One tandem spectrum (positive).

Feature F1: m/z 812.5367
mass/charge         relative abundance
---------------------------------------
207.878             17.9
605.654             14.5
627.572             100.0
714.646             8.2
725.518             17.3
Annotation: Ion formula probably C44H79NO10P+. A better scan would help confirm this. It comes off at 406 s.

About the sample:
Organism or sample type: Homo sapiens
MS platform: LTQ Orbitrap Velos
Time: 0 hours
Material: Calu-3 2B4 cells
Method: lipidomics, positive mode
Treatment: MERS-CoV expressing RFP infection
Title: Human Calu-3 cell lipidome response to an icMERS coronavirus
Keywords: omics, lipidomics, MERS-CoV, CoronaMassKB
